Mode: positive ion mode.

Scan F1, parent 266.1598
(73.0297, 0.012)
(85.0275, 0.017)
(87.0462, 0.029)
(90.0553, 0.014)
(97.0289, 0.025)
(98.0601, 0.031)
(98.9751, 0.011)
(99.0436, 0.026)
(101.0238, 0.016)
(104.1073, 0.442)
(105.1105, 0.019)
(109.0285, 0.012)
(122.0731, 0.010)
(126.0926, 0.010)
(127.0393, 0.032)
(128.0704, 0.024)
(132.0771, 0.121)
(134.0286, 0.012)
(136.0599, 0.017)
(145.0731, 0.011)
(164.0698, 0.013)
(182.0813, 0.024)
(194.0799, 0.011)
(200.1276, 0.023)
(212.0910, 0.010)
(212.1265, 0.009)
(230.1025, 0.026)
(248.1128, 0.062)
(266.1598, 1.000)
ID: C11H24NO6+; most likely C11H24NO6 as [M]+. No structure assigned. A better scan would help confirm this. RT = 16 s.
Chance of each structure: C[N+](C)(C)CCOC1OC(CO)C(O)C(O)C1O as [M]+ (27%) | 5-aminopentyl beta-mannopyranoside, NCCCCCOC1OC(CO)C(O)C(O)C1O as [M+H]+ (4%) | other (69%)
Annotated peaks: 97.0289 = C5H5O2+ (loss of C6H19NO4) | 98.0601 = C5H8NO+ (loss of C6H16O5) | 99.0436 = C5H7O2+ (loss of C6H17NO4) | 104.1073 = C5H14NO+ (loss of C6H10O5) | 127.0393 = C6H7O3+ (loss of C5H17NO3) | 128.0704 = C6H10NO2+ (loss of C5H14O4) | 182.0813 = C9H12NO3+ (loss of C2H12O3) | 200.1276 = C10H18NO3+ (loss of CH6O3) | 266.1598 = C11H24NO6+ precursor

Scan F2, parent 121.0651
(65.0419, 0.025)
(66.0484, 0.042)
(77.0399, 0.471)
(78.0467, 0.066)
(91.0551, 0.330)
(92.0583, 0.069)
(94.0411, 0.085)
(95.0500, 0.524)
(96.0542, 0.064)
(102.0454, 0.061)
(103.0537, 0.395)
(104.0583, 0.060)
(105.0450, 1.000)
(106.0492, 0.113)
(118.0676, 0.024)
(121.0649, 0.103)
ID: Ion formula C8H9O+; adduct and structure open. RT = 22 s.
Annotated peaks: 77.0399 = C6H5+ (loss of C2H4O) | 91.0551 = C7H7+ (loss of CH2O) | 95.0500 = C6H7O+ (loss of C2H2) | 103.0537 = C8H7+ (loss of H2O) | 121.0649 = C8H9O+ precursor

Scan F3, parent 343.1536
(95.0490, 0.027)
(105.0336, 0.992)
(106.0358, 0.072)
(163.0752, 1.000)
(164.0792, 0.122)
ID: Tentatively Di(propylene glycol) dibenzoate, CC(COCC(C)OC(=O)c1ccccc1)OC(=O)c1ccccc1 (C20H22O5, [M+H]+). RT = 6 s.
Chance of each structure for C20H22O5 [M+H]+: Di(propylene glycol) dibenzoate, CC(COCC(C)OC(=O)c1ccccc1)OC(=O)c1ccccc1 (61%) | 2-(2-benzoyloxypropoxy)propyl benzoate, CC(COC(=O)c1ccccc1)OCC(C)OC(=O)c1ccccc1 (11%) | 3-(3-benzoyloxypropoxy)propyl benzoate, O=C(OCCCOCCCOC(=O)c1ccccc1)c1ccccc1 (10%) | 2-(1-benzoyloxypropan-2-yloxy)propyl benzoate, CC(COC(=O)c1ccccc1)OC(C)COC(=O)c1ccccc1 (9%) | other (9%)
Annotated peaks: 105.0336 = C7H5O+ | 163.0752 = C10H11O2+ (loss of C10H12O3)

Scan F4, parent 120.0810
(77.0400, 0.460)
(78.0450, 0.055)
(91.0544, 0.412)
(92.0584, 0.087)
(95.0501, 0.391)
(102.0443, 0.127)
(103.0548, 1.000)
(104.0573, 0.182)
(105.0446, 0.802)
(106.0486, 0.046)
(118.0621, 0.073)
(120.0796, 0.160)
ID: Ion formula C8H10N+; adduct and structure open. A better scan would help confirm this. RT = 30 s.
Annotated peaks: 77.0400 = C6H5+ (loss of C2H5N) | 91.0544 = C7H7+ (loss of CH3N) | 103.0548 = C8H7+ (loss of NH3)

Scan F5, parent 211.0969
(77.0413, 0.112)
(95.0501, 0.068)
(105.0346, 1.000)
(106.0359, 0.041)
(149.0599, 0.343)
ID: Tentatively 2-(2-Hydroxyethoxy)ethyl benzoate, O=C(OCCOCCO)c1ccccc1 (C11H14O4, [M+H]+). RT = 7 s.
Chance of each structure for C11H14O4 [M+H]+: 2-(2-Hydroxyethoxy)ethyl benzoate, O=C(OCCOCCO)c1ccccc1 (55%) | other (45%)
Annotated peaks: 95.0501 = C6H7O+ (loss of C5H8O3) | 105.0346 = C7H5O+ (loss of C4H10O3) | 149.0599 = C9H9O2+ (loss of C2H6O2)

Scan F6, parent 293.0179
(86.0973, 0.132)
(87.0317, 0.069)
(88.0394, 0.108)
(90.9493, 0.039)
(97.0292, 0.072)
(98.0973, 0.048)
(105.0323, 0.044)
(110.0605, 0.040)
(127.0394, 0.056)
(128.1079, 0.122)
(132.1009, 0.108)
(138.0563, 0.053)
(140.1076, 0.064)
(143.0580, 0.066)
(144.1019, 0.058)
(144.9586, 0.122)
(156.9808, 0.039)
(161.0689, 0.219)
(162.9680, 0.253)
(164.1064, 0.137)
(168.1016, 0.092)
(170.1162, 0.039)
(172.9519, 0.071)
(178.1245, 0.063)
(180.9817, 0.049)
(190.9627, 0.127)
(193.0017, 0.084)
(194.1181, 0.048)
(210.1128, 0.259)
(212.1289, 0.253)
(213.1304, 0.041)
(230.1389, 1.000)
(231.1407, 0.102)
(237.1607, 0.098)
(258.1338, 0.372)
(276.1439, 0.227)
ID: Small ions: 138.0563 C7H8NO2+, 88.0394 C3H6NO2+, 86.0973 C5H12N+. RT = 23 s

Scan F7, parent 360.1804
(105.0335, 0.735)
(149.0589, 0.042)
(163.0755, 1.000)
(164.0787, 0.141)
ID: Tentatively Di(propylene glycol) dibenzoate, CC(COCC(C)OC(=O)c1ccccc1)OC(=O)c1ccccc1 (C20H22O5, [M+NH4]+). RT = 3 s.
Chance of each structure for C20H22O5 [M+NH4]+: Di(propylene glycol) dibenzoate, CC(COCC(C)OC(=O)c1ccccc1)OC(=O)c1ccccc1 (63%) | 2-(2-benzoyloxypropoxy)propyl benzoate, CC(COC(=O)c1ccccc1)OCC(C)OC(=O)c1ccccc1 (14%) | 2-(1-benzoyloxypropan-2-yloxy)propyl benzoate, CC(COC(=O)c1ccccc1)OC(C)COC(=O)c1ccccc1 (6%) | 3-(3-benzoyloxypropoxy)propyl benzoate, O=C(OCCCOCCCOC(=O)c1ccccc1)c1ccccc1 (4%) | other (13%)
Annotated peaks: 105.0335 = C7H5O+ | 163.0755 = C10H11O2+ (loss of C10H15NO3)

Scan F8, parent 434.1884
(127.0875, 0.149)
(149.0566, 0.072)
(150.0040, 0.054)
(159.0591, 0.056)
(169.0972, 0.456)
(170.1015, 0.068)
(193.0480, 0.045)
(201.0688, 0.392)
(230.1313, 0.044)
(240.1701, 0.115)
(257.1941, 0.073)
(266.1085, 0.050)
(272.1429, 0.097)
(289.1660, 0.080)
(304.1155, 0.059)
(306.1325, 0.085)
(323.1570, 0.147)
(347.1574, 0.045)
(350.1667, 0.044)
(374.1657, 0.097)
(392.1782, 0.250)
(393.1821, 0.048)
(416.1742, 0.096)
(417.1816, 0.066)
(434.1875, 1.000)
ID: C17H32N5O4S2+; most likely C17H31N5O4S2 as [M+H]+. No structure assigned. A better scan would help confirm this. RT = 26 s.
Annotated peaks: 127.0875 = C6H11N2O+ | 149.0566 = C4H9N2O4+ | 150.0040 = C4H8NOS2+ | 159.0591 = C6H11N2OS+ | 169.0972 = C8H13N2O2+ | 193.0480 = C6H13N2OS2+ | 240.1701 = C12H22N3O2+ (loss of C5H10N2O2S2) | 266.1085 = C11H16N5OS+ (loss of C6H16O3S) | 272.1429 = C12H22N3O2S+ (loss of C5H10N2O2S) | 304.1155 = C12H22N3O2S2+ (loss of C5H10N2O2) | 306.1325 = C12H24N3O2S2+ (loss of C5H8N2O2) | 392.1782 = C15H30N5O3S2+ (loss of C2H2O) | 434.1875 = C17H32N5O4S2+ precursor

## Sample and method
Organism: Homo sapiens
Mass spectrometer: maXis
Preparation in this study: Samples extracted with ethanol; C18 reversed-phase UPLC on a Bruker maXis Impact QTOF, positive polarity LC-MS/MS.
Sample: method: C18 RP-UPLC maXis Impact positive mode; material: feces; clinical group: healthy late preterm infant
